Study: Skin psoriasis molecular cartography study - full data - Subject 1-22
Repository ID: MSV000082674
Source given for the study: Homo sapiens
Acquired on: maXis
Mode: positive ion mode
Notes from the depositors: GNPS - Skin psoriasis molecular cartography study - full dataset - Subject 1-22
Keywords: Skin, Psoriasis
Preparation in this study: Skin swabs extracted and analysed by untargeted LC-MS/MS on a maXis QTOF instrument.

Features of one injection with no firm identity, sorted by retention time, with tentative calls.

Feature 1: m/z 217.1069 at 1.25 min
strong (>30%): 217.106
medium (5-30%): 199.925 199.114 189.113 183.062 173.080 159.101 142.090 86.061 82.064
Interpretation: Tentative composition C10H17O5+. This spectrum alone may not be enough to confirm it.

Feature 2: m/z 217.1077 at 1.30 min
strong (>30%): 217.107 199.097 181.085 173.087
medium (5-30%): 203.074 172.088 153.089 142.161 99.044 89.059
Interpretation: Neutral losses: H2O to 199.097. Low-mass fragments fit 89.059 C4H9O2+. Often a marker: 89.059 (polyethylene glycol unit); isomers are possible. No confident formula. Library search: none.

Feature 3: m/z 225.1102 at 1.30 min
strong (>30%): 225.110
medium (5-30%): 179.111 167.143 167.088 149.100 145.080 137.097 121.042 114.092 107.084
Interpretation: Low-mass fragments fit 114.092 C6H12NO+. No confident formula. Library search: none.

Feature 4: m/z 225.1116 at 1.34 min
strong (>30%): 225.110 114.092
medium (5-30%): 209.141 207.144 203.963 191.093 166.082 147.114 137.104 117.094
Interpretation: Low-mass fragments fit 114.092 C6H12NO+. No confident formula. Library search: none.

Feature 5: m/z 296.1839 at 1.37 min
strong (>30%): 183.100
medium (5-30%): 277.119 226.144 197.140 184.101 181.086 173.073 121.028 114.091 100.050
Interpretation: Formula candidates: C16H26NO4+ 0.25. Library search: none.

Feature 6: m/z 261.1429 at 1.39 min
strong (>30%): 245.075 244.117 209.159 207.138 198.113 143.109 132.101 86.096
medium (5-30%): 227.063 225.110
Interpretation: Neutral losses: NH3 to 244.117, C5H7NO3 to 132.101. Low-mass fragments fit 86.096 C5H12N+. Often a marker: 86.096 (leucine or isoleucine immonium); isomers are possible. Formula candidates: C11H21N2O5+ 0.32. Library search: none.

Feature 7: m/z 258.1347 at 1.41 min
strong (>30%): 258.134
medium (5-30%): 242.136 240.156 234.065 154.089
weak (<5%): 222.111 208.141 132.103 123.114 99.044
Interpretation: No confident formula. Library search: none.

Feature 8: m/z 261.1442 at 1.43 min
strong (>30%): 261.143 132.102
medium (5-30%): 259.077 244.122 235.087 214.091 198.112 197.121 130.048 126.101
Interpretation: C11H21N2O5+; most likely C11H20N2O5 as [M+H]+. No structure assigned.

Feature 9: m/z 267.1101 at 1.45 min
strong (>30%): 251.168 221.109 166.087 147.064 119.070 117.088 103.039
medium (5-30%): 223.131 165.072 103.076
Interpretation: Low-mass fragments fit 119.070 C5H11O3+, 103.076 C5H11O2+, 103.039 C4H7O3+. No confident formula. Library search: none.

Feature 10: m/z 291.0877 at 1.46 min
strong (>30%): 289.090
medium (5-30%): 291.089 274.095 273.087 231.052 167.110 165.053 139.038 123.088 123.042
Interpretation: Composition C15H15O6+; not identified further. This scan alone may not settle the call. Much of the strong signal is not assigned to this ion.

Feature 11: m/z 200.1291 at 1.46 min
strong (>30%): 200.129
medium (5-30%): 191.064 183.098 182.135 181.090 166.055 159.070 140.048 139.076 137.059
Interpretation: Tentative composition C10H18NO3+.

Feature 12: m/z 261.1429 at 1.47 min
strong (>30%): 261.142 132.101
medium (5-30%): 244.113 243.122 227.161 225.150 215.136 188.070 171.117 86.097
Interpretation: Neutral losses: C5H7NO3 to 132.101. Low-mass fragments fit 171.117 C13H15+, 86.097 C5H12N+. Often a marker: 86.097 (leucine or isoleucine immonium); isomers are possible. No confident formula. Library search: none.

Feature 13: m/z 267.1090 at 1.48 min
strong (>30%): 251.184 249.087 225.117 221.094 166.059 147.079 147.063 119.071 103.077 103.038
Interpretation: Low-mass fragments fit 103.038 C4H7O3+. No confident formula. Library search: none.

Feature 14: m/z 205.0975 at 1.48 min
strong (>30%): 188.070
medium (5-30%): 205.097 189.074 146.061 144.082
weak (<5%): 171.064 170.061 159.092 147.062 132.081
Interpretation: Likely Tryptophan, NC(Cc1c[nH]c2ccccc12)C(=O)O (C11H12N2O2, [M+H]+). Likely class: Indoles and derivatives. Estimated probability 0.83.
Ranked candidates for C11H12N2O2 [M+H]+: Tryptophan, NC(Cc1c[nH]c2ccccc12)C(=O)O (83%) | none of these (17%)
Annotated peaks: 205.097: precursor | 188.070: C11H10NO2+ (NH3 lost) | 146.061: C9H8NO+ (C2H5NO lost)

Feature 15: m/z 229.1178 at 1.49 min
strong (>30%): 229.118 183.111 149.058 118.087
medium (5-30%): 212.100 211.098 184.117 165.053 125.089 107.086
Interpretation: C10H17N2O4+; most likely C10H16N2O4 as [M+H]+. No structure assigned. Estimated probability 0.84.
Ranked candidates for C10H16N2O4 [M+H]+: Pyroglutamylvaline, CC(C)C(NC(=O)C1CCC(=O)N1)C(=O)O (18%) | none of these (82%)
Annotated peaks: 229.118: precursor | 183.111: C9H15N2O2+ (CH2O2 lost) | 118.087: C5H12NO2+ | 107.086: C8H11+

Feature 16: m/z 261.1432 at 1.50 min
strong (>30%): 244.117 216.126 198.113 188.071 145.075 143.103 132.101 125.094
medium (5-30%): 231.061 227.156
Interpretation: Neutral losses: NH3 to 244.117, H2S to 227.156, C5H7NO3 to 132.101. Formula candidates: C11H21N2O5+ 0.48. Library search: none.

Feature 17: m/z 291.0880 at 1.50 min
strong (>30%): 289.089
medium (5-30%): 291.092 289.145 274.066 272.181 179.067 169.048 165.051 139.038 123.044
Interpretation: Composition C15H15O6+; not identified further. This scan alone may not settle the call. Much of the strong signal is not assigned to this ion.

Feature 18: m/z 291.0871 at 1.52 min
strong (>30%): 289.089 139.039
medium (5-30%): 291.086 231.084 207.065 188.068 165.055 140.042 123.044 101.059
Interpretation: Composition C15H15O6+; not identified further.

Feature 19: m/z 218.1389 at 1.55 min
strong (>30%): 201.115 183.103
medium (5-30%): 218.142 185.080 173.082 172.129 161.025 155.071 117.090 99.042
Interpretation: Composition C10H20NO4+; not identified further.

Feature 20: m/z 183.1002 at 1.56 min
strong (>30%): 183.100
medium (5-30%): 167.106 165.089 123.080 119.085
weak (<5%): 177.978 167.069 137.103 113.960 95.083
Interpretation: Tentative composition C10H15O3+.

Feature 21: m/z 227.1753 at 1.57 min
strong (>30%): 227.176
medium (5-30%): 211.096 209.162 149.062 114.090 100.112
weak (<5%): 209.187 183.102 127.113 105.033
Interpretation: C12H23N2O2+; most likely C12H22N2O2 as [M+H]+. No structure assigned.

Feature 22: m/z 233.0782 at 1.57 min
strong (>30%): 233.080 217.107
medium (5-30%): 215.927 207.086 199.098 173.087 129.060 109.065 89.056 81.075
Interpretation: Tentative composition C11H14NaO4+. This spectrum alone may not be enough to confirm it.

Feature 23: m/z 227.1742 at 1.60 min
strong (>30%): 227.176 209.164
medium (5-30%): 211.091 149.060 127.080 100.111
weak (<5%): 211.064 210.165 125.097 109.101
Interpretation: Tentative composition C12H23N2O2+. Estimated probability 0.58.
Annotated peaks: 227.176: precursor | 209.164: C12H21N2O+ (H2O lost) | 125.097: C8H13O+ | 109.101: C8H13+ | 100.111: C6H14N+

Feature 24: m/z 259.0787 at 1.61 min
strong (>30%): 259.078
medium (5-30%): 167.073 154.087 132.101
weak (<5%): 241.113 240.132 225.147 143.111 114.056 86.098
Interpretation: No confident formula. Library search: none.

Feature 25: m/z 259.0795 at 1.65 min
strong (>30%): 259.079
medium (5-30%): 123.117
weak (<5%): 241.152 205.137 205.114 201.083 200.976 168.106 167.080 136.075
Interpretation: No confident formula. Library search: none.

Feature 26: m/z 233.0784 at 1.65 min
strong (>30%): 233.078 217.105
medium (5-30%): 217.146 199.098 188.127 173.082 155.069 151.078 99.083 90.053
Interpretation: Tentative composition C11H14NaO4+. This spectrum alone may not be enough to confirm it. Much of the strong signal is not assigned to this ion.

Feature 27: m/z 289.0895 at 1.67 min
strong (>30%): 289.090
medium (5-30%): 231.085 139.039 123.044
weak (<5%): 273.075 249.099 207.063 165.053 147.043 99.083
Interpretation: Formula candidates: C16H17O3S+ 0.42; C12H17O8+ 0.14; C10H18NaO8+ 0.10. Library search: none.

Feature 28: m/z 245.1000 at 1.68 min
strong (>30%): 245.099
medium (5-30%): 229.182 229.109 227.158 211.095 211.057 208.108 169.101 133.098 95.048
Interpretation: Tentative composition C9H18NaO6+. This ion alone may not settle the call.

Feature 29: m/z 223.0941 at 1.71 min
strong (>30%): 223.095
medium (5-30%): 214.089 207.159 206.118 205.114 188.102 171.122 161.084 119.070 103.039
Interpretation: Tentative composition C10H16NaO4+. This scan alone may not settle the call.

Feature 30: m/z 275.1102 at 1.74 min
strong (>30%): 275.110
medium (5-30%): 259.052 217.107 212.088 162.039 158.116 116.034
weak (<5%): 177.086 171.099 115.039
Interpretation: Tentative composition C10H20NaO7+. This ion alone may not settle the call.

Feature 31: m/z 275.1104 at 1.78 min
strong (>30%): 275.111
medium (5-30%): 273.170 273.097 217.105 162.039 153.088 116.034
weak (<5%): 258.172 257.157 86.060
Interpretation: Tentative composition C10H20NaO7+. This ion alone may not settle the call.

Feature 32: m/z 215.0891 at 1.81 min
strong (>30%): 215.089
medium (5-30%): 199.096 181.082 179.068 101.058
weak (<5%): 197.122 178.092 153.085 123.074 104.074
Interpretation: Tentative composition C8H16NaO5+. This ion alone may not settle the call.

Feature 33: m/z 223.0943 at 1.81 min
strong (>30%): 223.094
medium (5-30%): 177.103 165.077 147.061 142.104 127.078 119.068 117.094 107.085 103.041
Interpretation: Tentative composition C10H16NaO4+. This scan alone may not settle the call.

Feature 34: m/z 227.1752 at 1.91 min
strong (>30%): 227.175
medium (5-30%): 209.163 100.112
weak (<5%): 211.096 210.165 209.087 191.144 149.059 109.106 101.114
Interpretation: C12H23N2O2+; most likely C12H22N2O2 as [M+H]+. No structure assigned.
